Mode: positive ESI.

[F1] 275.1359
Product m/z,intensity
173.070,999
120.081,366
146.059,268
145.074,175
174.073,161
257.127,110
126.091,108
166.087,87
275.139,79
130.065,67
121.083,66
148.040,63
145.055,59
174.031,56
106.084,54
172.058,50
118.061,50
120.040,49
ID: Precursor loses H2O to 257.127. Ranked ion formulas (unconfirmed): C10H19N4O5+ 0.38; C8H24N2O6P+ 0.10. Elutes at 9.8 min.

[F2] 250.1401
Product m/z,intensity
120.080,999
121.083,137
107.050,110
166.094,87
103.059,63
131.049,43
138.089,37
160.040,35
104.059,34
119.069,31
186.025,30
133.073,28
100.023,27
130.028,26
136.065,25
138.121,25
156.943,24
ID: Ranked ion formulas (unconfirmed): C9H20N3O5+ 0.31. Elutes at 10.5 min.

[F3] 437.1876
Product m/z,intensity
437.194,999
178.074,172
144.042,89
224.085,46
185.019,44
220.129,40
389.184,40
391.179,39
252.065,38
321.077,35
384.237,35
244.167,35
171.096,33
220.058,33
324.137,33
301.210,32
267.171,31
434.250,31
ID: Precursor loses CH2O2 to 391.179, CH4S to 389.184. Elutes at 10.7 min.

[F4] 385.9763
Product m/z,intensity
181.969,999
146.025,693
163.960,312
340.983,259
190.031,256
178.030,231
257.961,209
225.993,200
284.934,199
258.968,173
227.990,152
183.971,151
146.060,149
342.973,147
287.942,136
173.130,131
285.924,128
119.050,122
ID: Precursor loses HNCO to 342.973. Ranked ion formulas (unconfirmed): C14H10Cl2N3O4S+ 0.10. Elutes at 10.9 min.

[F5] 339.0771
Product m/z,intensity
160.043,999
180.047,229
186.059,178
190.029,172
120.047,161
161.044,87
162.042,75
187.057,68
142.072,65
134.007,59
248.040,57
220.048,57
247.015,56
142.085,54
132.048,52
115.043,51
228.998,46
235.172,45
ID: Ranked ion formulas (unconfirmed): C13H15N4O5S+ 0.16. Elutes at 10.9 min.

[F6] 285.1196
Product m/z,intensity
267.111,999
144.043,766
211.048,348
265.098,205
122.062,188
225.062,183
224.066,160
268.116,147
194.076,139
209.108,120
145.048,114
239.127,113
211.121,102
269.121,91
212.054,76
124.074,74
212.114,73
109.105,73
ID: Precursor loses C2H2O3 to 211.121. Ranked ion formulas (unconfirmed): C11H17N4O5+ 0.41. Elutes at 11.0 min.

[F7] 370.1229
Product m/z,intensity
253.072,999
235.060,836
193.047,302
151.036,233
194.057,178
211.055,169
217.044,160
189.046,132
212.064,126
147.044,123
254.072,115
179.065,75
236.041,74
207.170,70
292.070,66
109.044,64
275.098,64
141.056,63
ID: Ranked ion formulas (unconfirmed): C19H20N3O3S+ 0.53. Top candidate: [M+H]+ of C19H19N3O3S. Under C19H20N3O3S+: fragment formulas: 292.070 C16H10N3O3+, 235.060 C16H11S+, 217.044 C11H9N2OS+, 179.065 C9H11N2S+, 147.044 C9H7O2+, 141.056 C7H9O3+, 109.044 C2H9N2OS+. Elutes at 11.0 min.

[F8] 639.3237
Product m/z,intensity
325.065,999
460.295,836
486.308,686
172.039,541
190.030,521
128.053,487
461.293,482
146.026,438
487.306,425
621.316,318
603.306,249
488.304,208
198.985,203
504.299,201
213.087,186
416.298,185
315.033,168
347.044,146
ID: Precursor loses H2O to 621.316, 2 H2O to 603.306. Ranked ion formulas (unconfirmed): C35H47N2O9+ 0.23. Elutes at 11.2 min.

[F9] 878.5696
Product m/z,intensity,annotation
575.501,999,
325.068,435,
576.505,332,
577.511,172,
128.052,95,
172.044,93,
206.106,90,
237.230,90,
326.068,86,C17H12NO6+
220.041,77,
268.059,72,
250.052,64,C15H8NO3+
337.185,62,C15H29O8+
575.429,61,C35H59O6+
349.254,59,
303.137,56,
723.973,54,
145.066,52,C10H9O+
ID: A weak lead: PI 36:3, C45H81O13P, [M+NH4]+. This scan alone may not settle the call. (p = 0.69). Elutes at 11.2 min.

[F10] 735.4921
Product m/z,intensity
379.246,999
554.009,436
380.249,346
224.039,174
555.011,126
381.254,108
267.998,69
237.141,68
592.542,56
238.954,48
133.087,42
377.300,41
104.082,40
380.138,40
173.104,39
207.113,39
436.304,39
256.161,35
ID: Best ion formula, uncertain: C40H73NaO8P+. This ion alone may not settle the call. (p = 0.74). Elutes at 11.7 min.

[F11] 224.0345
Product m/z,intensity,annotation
178.032,999,C9H8NOS+ loss of CH2O2
120.043,483,C7H6NO+
179.034,128,
224.038,116,C10H10NO3S+ precursor
222.020,84,
150.037,71,C8H8NS+ loss of C2H2O3
121.048,44,
180.026,39,
176.016,35,
137.004,31,
151.034,29,
210.005,22,
137.075,21,
206.009,19,
196.113,19,
205.009,18,
110.062,18,
180.100,17,
ID: Ion C10H10NO3S+, likely [M+H]+ of C10H9NO3S; structure open. (p = 0.86). Elutes at 12.7 min.
Candidates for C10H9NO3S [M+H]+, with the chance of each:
- 11% Dihydroaeruginoic acid, O=C(O)C1CSC(c2ccccc2O)=N1
- 89% something else

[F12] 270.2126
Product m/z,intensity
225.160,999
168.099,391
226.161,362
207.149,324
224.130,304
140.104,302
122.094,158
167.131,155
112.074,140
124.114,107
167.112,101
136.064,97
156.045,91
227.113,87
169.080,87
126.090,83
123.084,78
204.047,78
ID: No annotation. Elutes at 12.9 min.

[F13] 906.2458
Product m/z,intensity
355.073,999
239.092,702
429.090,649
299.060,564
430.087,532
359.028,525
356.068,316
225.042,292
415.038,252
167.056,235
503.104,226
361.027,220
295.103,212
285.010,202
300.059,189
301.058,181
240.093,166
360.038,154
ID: Reads as siloxane background ion. (p = 0.95). Elutes at 13.2 min.

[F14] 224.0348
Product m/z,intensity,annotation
178.032,999,C9H8NOS+ loss of CH2O2
120.044,672,C7H6NO+
224.038,248,C10H10NO3S+ precursor
121.044,111,
150.037,111,C8H8NS+ loss of C2H2O3
176.019,92,C9H6NOS+ loss of CH4O2
222.022,78,
165.017,76,
111.009,70,C5H3O3+
124.076,65,C7H10NO+ loss of C3O2S
179.140,62,
123.083,61,
131.049,58,C9H7O+ loss of CH3NO2S
184.209,55,
118.075,54,
180.045,54,
151.039,53,
178.119,52,
ID: Ion C10H10NO3S+, likely [M+H]+ of C10H9NO3S; structure open. (p = 0.84). Elutes at 13.2 min.
Candidates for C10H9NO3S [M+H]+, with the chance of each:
- 10% Dihydroaeruginoic acid, O=C(O)C1CSC(c2ccccc2O)=N1
- 90% something else

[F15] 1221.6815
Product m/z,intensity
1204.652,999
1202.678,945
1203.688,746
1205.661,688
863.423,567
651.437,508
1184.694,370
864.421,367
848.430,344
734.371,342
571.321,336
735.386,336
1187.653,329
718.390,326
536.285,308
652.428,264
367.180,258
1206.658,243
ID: Precursor loses NH3 to 1204.652. Elutes at 18.9 min.

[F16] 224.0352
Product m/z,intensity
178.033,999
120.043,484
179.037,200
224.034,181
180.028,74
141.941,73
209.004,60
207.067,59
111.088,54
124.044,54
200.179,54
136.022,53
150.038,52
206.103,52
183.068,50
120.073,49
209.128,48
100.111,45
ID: Ranked ion formulas (unconfirmed): C10H10NO3S+ 0.13. Elutes at 20.5 min.

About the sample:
Source given for the study: Colostethus panamansis
Mass spectrometer: maXis
Study design: Bacterial isolates cultured from the skin of Panamanian rocket frogs were extracted and profiled by LC-MS/MS to map metabolites onto a 3D frog model. Isolates come from dorsal and ventral body regions of four frogs. Controls include an R2A medium blank and pure compounds.
Run details: setting: ventral skin; extract: ethyl acetate; medium: R2A broth
Study: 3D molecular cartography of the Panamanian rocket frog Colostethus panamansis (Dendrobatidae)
Tags: Colostethus panamansis, 3D molecular cartography, skin-associated bacteria
Repository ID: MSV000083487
